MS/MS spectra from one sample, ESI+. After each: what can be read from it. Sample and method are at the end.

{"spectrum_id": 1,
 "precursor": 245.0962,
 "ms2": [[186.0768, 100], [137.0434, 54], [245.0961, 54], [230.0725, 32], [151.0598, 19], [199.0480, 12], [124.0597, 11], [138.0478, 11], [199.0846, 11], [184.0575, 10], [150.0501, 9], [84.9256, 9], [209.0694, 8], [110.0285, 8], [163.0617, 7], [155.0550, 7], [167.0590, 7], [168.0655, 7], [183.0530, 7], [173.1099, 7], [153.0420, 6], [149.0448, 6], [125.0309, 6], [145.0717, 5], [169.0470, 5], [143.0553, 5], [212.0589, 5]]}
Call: Low-mass fragments fit 168.0655 C8H10NO3+. tR 0.6 min.

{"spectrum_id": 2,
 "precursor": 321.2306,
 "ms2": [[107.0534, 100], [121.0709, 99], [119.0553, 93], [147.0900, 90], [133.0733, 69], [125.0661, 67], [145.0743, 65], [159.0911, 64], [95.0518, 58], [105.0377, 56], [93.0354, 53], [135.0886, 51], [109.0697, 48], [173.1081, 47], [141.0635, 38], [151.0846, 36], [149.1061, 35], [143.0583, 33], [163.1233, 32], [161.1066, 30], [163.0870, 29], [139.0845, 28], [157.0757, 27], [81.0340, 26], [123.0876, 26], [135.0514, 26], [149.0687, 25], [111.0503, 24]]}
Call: Low-mass fragments fit 163.1233 C10H15N2+, 157.0757 C10H9N2+, 81.0340 C5H5O+. tR 1.3 min.

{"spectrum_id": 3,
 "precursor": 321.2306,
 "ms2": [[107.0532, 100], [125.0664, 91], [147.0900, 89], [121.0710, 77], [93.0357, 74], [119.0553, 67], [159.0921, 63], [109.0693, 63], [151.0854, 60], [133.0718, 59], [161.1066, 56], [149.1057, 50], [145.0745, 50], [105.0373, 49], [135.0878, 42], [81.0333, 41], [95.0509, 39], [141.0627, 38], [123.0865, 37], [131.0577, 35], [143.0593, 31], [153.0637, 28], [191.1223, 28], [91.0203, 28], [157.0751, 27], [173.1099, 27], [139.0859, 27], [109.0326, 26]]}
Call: Low-mass fragments fit 81.0333 C5H5O+. tR 1.4 min.

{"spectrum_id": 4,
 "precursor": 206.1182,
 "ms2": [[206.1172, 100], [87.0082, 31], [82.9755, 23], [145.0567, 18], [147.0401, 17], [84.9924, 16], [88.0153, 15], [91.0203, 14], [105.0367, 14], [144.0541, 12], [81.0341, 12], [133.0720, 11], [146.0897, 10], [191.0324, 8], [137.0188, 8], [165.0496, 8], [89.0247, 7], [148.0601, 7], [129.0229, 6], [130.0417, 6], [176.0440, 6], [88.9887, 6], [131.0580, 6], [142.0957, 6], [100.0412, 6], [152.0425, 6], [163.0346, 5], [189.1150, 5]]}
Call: Ion formula probably C12H16NO2+. Much of the strong signal is not assigned to this ion. tR 0.3 min.

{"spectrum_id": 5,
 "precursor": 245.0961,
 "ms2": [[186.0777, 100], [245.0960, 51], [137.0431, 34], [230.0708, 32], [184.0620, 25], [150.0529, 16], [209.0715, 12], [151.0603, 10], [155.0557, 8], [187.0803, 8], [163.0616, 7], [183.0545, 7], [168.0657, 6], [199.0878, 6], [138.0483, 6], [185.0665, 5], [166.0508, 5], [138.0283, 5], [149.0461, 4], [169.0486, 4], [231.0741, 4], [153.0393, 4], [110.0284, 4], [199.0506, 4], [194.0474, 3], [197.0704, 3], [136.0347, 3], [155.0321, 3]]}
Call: Low-mass fragments fit 168.0657 C8H10NO3+. tR 0.3 min.

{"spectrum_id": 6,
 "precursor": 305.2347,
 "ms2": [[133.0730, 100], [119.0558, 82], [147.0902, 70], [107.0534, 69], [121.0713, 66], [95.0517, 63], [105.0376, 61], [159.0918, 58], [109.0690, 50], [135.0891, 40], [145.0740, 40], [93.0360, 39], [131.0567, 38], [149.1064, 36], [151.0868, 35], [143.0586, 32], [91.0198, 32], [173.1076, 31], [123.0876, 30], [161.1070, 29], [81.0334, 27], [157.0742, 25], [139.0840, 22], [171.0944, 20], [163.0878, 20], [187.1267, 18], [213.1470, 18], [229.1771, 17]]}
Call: Low-mass fragments fit 173.1076 C11H13N2+, 161.1070 C10H13N2+, 151.0868 C8H11N2O+, 81.0334 C5H5O+. tR 1.3 min.

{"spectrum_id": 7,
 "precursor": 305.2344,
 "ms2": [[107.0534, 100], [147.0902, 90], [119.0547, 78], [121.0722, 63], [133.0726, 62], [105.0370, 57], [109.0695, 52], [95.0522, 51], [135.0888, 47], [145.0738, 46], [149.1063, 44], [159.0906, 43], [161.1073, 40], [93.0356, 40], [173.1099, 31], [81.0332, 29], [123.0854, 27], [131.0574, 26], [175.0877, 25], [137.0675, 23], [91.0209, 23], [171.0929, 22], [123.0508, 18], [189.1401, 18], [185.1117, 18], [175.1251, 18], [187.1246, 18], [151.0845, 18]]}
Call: Low-mass fragments fit 161.1073 C10H13N2+, 81.0332 C5H5O+. tR 1.3 min.

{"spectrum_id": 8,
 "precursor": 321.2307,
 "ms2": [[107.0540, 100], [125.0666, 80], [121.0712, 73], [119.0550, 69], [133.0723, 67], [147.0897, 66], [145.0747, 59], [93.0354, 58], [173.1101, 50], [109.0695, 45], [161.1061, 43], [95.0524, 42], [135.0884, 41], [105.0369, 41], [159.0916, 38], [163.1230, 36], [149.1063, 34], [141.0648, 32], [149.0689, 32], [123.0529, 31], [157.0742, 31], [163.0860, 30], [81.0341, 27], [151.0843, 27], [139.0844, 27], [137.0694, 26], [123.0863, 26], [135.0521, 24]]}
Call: Low-mass fragments fit 163.1230 C10H15N2+, 81.0341 C5H5O+. tR 0.6 min.

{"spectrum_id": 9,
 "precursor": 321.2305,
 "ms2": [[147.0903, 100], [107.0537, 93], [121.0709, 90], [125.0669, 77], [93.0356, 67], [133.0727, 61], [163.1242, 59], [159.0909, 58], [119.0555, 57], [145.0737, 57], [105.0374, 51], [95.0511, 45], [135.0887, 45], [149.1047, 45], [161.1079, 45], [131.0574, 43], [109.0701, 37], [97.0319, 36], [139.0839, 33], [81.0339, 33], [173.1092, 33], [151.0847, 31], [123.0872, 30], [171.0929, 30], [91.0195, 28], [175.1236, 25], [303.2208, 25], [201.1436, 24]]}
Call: Low-mass fragments fit 161.1079 C10H13N2+, 81.0339 C5H5O+. tR 1.3 min.

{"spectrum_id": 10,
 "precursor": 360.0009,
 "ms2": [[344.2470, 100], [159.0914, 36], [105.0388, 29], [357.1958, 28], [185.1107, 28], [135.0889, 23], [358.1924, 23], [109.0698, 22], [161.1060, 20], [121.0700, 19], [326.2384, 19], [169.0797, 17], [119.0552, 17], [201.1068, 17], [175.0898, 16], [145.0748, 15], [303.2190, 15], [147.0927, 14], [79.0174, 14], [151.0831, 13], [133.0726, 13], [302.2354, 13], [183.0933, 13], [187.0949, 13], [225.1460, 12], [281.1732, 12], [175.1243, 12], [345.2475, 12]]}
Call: Low-mass fragments fit 79.0174 C5H3O+. tR 1.4 min.

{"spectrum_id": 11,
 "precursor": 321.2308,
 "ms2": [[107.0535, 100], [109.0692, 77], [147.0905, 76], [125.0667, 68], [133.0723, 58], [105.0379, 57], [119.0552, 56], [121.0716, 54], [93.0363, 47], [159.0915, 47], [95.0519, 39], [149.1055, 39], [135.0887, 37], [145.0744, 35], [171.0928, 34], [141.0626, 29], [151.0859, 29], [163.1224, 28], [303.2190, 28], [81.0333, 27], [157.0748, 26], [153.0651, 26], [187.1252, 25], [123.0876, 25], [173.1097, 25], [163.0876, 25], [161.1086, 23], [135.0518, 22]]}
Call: Precursor loses H2O to 303.2190. Low-mass fragments fit 163.1224 C10H15N2+, 81.0333 C5H5O+. tR 0.7 min.

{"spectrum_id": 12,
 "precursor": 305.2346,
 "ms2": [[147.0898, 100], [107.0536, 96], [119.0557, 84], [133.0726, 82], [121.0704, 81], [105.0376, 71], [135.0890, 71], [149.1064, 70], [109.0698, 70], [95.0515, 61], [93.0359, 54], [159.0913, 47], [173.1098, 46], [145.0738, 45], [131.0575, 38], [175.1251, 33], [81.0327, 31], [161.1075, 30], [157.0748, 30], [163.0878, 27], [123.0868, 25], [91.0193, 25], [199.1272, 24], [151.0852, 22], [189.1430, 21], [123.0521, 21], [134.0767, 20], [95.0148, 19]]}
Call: Low-mass fragments fit 161.1075 C10H13N2+. tR 1.4 min.

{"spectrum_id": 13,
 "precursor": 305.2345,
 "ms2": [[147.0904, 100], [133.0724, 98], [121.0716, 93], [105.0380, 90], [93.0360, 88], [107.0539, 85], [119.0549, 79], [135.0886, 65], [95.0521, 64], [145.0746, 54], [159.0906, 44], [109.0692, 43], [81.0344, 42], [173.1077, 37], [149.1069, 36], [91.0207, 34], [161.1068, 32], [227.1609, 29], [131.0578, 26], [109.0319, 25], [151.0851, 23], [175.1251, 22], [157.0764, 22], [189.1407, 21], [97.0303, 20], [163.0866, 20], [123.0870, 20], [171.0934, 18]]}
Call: Low-mass fragments fit 173.1077 C11H13N2+, 161.1068 C10H13N2+, 149.1069 C9H13N2+. tR 0.7 min.

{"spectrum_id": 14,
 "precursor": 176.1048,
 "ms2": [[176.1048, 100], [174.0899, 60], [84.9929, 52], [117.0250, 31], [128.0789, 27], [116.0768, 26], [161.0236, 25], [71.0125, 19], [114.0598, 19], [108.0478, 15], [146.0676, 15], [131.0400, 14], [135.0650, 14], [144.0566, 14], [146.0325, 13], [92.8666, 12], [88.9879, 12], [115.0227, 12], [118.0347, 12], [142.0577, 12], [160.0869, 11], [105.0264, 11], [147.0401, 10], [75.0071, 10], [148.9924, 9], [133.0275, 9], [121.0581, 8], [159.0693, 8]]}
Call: Low-mass fragments fit 160.0869 C9H10N3+, 135.0650 C5H11O4+. tR 0.3 min.

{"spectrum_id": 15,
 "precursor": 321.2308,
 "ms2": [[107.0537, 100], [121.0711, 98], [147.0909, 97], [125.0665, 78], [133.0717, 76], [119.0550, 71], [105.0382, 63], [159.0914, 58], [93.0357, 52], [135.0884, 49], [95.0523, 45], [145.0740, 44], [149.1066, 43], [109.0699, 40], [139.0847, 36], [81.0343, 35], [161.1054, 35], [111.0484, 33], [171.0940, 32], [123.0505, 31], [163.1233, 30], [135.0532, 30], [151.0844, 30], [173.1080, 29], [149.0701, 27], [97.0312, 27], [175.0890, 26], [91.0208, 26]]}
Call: Low-mass fragments fit 163.1233 C10H15N2+. tR 0.7 min.

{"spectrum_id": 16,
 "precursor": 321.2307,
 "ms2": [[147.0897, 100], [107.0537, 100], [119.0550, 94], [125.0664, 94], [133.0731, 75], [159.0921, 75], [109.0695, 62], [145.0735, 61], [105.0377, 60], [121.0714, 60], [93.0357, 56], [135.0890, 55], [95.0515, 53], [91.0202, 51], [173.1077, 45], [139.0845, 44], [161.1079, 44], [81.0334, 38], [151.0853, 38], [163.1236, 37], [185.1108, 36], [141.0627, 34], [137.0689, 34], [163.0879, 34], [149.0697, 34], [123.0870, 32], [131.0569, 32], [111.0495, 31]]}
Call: Low-mass fragments fit 173.1077 C11H13N2+, 163.1236 C10H15N2+, 81.0334 C5H5O+. tR 0.7 min.

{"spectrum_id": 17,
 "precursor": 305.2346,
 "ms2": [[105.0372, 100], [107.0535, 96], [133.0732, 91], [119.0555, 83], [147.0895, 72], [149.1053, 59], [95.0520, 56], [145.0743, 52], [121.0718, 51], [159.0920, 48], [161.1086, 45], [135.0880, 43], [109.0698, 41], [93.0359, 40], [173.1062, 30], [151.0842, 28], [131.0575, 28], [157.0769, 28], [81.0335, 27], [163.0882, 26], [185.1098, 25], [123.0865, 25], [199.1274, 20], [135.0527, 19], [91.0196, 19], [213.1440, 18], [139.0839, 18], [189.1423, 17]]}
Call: Low-mass fragments fit 81.0335 C5H5O+. tR 1.3 min.

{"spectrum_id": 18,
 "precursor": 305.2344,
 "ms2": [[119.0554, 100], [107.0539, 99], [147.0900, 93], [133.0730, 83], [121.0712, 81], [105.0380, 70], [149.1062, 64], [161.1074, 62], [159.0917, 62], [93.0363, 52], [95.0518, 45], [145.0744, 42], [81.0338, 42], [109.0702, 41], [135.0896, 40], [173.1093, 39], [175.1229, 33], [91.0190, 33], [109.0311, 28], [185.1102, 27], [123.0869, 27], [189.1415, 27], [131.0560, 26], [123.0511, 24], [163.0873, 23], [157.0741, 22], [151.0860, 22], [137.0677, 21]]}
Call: Low-mass fragments fit 161.1074 C10H13N2+, 81.0338 C5H5O+. tR 0.7 min.

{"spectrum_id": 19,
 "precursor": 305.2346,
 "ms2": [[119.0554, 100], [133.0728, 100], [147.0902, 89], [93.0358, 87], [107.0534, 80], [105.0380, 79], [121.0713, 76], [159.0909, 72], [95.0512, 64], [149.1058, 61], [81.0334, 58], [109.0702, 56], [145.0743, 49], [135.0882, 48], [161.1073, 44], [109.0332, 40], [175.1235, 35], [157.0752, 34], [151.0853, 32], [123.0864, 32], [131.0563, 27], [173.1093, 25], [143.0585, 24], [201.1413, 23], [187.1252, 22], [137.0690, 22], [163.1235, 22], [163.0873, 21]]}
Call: Low-mass fragments fit 163.1235 C10H15N2+, 161.1073 C10H13N2+, 81.0334 C5H5O+. tR 0.7 min.

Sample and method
Sample origin: Sarcophyton glaucum
Mass spectrometer: maXis
Latitude and longitude as deposited: 7.83 N, 134.52 E
Material: soft coral crude extract
Strain: S. glaucum clade F
Extract: dichloromethane-methanol (1:1)
Method: C18 reverse phase, ESI positive, maXis
Study: Sarcophyton coral samples from Palau
Keywords: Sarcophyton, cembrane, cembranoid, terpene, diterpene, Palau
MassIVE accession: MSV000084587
